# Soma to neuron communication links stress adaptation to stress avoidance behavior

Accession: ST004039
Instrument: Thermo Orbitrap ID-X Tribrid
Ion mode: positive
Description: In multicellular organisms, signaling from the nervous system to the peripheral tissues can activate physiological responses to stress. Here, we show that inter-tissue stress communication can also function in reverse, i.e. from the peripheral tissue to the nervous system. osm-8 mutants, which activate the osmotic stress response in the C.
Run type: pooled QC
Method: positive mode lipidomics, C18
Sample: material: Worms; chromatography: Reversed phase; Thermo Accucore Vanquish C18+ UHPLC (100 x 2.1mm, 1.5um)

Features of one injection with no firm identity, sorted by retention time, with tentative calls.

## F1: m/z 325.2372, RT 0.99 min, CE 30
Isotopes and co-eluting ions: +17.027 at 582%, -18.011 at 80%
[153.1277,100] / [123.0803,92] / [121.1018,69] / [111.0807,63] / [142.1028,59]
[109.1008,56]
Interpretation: Composition C19H33O4+; not identified further. A better scan would help confirm this. Estimated probability 0.96.
Annotated peaks: 109.1008 C8H13+; 111.0807 C7H11O+; 121.1018 C9H13+; 123.0803 C8H11O+; 153.1277 C10H17O+

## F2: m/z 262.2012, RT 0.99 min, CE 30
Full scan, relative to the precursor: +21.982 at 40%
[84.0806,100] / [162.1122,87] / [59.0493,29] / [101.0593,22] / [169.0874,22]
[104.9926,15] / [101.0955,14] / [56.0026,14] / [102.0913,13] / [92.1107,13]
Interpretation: Ion formula probably C13H28NO4+. Estimated probability 0.81.
Annotated peaks: 59.0493 C3H7O+; 84.0806 C5H10N+; 101.0593 C5H9O2+; 101.0955 C6H13O+; 102.0913 C5H12NO+; 162.1122 C7H16NO3+

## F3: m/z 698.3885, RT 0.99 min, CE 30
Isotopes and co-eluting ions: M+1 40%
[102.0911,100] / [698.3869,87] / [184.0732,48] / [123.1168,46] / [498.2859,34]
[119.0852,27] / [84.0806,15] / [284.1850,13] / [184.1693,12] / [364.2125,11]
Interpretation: Small ions: 123.1168 C9H15+, 119.0852 C9H11+, 102.0911 C5H12NO+, 84.0806 C5H10N+.

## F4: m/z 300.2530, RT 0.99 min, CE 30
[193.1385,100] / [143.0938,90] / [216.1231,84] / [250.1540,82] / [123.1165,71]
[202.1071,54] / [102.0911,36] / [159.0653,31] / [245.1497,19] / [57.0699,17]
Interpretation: Ion formula probably C17H34NO3+. A better scan would help confirm this. Some main peaks are unassigned, so the spectrum may be mixed. The spectrum may be mixed.

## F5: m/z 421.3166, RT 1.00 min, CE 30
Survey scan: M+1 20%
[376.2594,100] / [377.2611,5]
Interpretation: Ion formula probably C23H41N4O3+. A better scan would help confirm this. Estimated probability 0.81.
Annotated peaks: 376.2594 C21H34N3O3+

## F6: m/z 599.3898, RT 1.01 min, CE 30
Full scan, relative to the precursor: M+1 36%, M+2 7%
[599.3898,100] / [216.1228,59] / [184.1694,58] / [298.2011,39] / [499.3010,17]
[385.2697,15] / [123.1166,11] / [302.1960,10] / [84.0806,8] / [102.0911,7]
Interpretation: Ranked ion formulas (unconfirmed): C31H55N2O9+, score 0.77. If C31H55N2O9+: fragment formulas: 499.3010 C25H43N2O8+, 385.2697 C20H37N2O5+, 302.1960 C15H28NO5+, 298.2011 C16H28NO4+, 216.1228 C10H18NO4+, 184.1694 C11H22NO+, 123.1166 C9H15+, 102.0911 C5H12NO+, 84.0806 C5H10N+.

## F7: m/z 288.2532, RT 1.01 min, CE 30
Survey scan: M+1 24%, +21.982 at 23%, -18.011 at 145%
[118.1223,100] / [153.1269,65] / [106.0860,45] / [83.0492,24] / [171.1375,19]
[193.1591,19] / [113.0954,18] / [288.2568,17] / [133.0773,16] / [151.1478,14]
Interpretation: Ion formula probably C16H34NO3+. Estimated probability 0.71.
Annotated peaks: 83.0492 C5H7O+; 106.0860 C4H12NO2+; 113.0954 C7H13O+; 118.1223 C6H16NO+; 151.1478 C11H19+; 153.1269 C10H17O+; 171.1375 C10H19O2+; 193.1591 C13H21O+

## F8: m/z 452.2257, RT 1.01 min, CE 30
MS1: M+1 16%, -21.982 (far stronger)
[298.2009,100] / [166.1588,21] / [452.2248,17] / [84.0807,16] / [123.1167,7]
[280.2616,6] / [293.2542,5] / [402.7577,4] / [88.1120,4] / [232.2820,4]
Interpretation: Ion C21H35NNaO8+, likely [M+Na]+ of C21H35NO8; structure open. Estimated probability 0.76.
Ranked candidates for C21H35NO8 [M+Na]+: COC(=O)CCC(=O)OCCN1C(C)(C)CC(OC(=O)CCC(=O)OC)CC1(C)C, p=0.52; something else, p=0.48
Annotated peaks: 84.0807 C5H10N+; 88.1120 C5H14N+; 123.1167 C9H15+; 166.1588 C11H20N+; 298.2009 C16H28NO4+; 452.2248 precursor

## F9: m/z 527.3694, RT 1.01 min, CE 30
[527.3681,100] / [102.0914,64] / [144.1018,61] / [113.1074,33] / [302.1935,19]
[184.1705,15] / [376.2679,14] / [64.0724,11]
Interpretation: Ion formula probably C28H51N2O7+. Estimated probability 0.78.
Annotated peaks: 102.0914 C5H12NO+; 113.1074 C6H13N2+; 144.1018 C7H14NO2+; 376.2679 C19H38NO6+; 527.3681 precursor

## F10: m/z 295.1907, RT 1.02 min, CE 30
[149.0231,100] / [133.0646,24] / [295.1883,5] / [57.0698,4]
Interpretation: Ion formula probably C17H27O4+. A better scan would help confirm this. Estimated probability 0.71. The spectrum may be mixed.
Annotated peaks: 57.0698 C4H9+; 133.0646 C9H9O+; 149.0231 C8H5O3+; 295.1883 precursor

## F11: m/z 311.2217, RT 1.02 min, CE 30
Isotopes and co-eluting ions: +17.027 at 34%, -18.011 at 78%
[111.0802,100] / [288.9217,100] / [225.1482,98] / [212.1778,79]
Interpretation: Ion formula probably C18H31O4+. Estimated probability 0.52.
Annotated peaks: 111.0802 C7H11O+; 225.1482 C13H21O3+

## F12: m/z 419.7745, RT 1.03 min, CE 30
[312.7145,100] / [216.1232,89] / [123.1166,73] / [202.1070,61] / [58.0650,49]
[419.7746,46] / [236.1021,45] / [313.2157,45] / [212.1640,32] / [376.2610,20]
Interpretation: Small ions: 123.1166 C9H15+, 58.0650 C3H8N+. The spectrum may be mixed.

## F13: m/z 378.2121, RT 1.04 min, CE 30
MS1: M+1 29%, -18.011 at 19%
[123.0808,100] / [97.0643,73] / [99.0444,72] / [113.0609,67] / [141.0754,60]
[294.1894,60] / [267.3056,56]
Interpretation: Ion C17H32NO8+, likely [M+NH4]+ of C17H28O8; structure open. A better scan would help confirm this. Estimated probability 0.86.
Ranked candidates for C17H28O8 [M+NH4]+: C(OCC(COCC1CO1)(COCC1CO1)COCC1CO1)C1CO1, p=0.34; CCC(=O)OCC(COC(=O)CC)(COC(=O)CC)COC(=O)CC, p=0.05; something else, p=0.61
Annotated peaks: 97.0643 C6H9O+; 99.0444 C5H7O2+; 123.0808 C8H11O+

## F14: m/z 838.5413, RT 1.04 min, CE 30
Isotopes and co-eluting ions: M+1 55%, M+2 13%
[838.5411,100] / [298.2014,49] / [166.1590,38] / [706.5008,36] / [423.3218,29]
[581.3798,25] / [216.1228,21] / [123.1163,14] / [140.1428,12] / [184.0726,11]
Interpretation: Small ions: 166.1590 C11H20N+, 140.1428 C9H18N+, 123.1163 C9H15+.

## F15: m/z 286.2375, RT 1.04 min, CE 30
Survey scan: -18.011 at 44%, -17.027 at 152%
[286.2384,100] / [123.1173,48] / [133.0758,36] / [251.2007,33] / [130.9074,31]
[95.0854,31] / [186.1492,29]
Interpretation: Ion formula probably C16H32NO3+. Estimated probability 0.78.
Ranked candidates for C16H31NO3 [M+H]+: Gly-C14:0, CCCCCCCCCCCCCC(=O)NCC(=O)O, p=0.26; something else, p=0.74
Annotated peaks: 95.0854 C7H11+; 123.1173 C9H15+; 186.1492 C10H20NO2+; 251.2007 C16H27O2+; 286.2384 precursor

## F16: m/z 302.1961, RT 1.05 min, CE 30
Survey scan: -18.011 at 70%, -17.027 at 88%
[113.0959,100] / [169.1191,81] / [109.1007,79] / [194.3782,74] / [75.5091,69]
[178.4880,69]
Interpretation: Ion formula probably C15H28NO5+. Some main peaks are unassigned, so the spectrum may be mixed.

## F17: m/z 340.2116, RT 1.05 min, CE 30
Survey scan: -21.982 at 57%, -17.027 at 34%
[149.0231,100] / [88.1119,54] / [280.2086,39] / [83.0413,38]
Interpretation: Ion formula probably C18H30NO5+. A better scan would help confirm this. Estimated probability 0.82.
Annotated peaks: 149.0231 C8H5O3+

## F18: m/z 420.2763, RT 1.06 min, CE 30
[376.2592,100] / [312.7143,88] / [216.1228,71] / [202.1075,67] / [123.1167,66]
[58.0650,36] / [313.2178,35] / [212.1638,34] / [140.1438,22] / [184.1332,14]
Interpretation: Small ions: 123.1167 C9H15+, 58.0650 C3H8N+. The spectrum may be mixed.

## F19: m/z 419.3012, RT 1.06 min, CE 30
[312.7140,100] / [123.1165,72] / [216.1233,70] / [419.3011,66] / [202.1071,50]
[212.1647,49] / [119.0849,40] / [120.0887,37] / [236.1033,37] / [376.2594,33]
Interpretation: Small ions: 123.1165 C9H15+, 119.0849 C9H11+. The spectrum may be mixed.

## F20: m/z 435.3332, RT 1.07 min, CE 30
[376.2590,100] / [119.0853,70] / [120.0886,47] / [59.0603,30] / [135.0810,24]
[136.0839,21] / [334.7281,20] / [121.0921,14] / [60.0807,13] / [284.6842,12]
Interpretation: Mass differences fit C3H9N to 376.2590. Small ions: 119.0853 C9H11+, 60.0807 C3H10N+, 59.0603 C2H7N2+. The spectrum may be mixed.

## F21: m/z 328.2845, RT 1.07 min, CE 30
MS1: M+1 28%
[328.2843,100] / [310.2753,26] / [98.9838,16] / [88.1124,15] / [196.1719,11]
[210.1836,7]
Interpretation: Ion formula probably C19H38NO3+. A better scan would help confirm this.

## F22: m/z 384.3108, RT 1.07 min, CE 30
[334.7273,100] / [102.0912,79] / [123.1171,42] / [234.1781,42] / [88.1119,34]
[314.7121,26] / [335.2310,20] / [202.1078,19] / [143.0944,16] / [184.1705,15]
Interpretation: Ion formula probably C22H42NO4+. A better scan would help confirm this. The spectrum may be mixed.

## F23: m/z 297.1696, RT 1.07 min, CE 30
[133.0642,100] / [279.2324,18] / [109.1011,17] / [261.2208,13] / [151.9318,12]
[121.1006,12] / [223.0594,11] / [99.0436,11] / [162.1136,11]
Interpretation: Ion formula probably C16H25O5+. This ion alone may not settle the call. Estimated probability 0.69.
Annotated peaks: 99.0436 C5H7O2+; 109.1011 C8H13+; 121.1006 C9H13+; 133.0642 C9H9O+

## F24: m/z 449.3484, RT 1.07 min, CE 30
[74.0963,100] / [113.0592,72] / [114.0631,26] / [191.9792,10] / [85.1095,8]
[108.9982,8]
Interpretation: Ranked ion formulas (unconfirmed): C25H45N4O3+, score 0.33. Small ions: 113.0592 C6H9O2+, 74.0963 C4H12N+. The spectrum may be mixed.

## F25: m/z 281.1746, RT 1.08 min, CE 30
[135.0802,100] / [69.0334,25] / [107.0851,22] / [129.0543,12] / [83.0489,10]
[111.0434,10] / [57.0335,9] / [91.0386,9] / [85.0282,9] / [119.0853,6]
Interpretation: Ion formula probably C16H25O4+. Estimated probability 0.84. The spectrum may be mixed.
Annotated peaks: 57.0335 C3H5O+; 69.0334 C4H5O+; 83.0489 C5H7O+; 85.0282 C4H5O2+; 91.0386 C3H7O3+; 107.0851 C8H11+; 111.0434 C6H7O2+; 119.0853 C9H11+; 129.0543 C6H9O3+; 135.0802 C9H11O+

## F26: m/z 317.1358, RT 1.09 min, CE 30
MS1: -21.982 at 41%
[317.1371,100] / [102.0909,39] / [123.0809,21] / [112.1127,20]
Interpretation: Ion formula probably C16H22NaO5+. This ion alone may not settle the call.

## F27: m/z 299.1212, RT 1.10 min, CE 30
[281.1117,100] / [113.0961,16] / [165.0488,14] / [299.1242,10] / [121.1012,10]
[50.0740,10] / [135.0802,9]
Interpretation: Small ions: 135.0802 C9H11O+, 121.1012 C9H13+, 113.0961 C7H13O+.

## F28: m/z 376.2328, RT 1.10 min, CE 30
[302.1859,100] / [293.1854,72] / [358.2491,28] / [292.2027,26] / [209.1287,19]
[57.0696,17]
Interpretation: Ion formula probably C18H34NO7+. A better scan would help confirm this. The spectrum may be mixed.

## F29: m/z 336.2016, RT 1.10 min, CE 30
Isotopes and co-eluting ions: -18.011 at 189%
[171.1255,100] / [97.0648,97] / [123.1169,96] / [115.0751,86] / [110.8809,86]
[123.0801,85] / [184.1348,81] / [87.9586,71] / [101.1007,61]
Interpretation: Ion formula probably C15H30NO7+. A better scan would help confirm this. Estimated probability 0.83.
Annotated peaks: 97.0648 C6H9O+; 115.0751 C6H11O2+; 123.0801 C8H11O+; 123.1169 C9H15+

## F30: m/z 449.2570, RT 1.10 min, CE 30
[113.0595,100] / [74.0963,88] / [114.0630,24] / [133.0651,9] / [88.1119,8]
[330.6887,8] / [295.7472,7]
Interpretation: Small ions: 113.0595 C6H9O2+, 88.1119 C5H14N+, 74.0963 C4H12N+. The spectrum may be mixed.
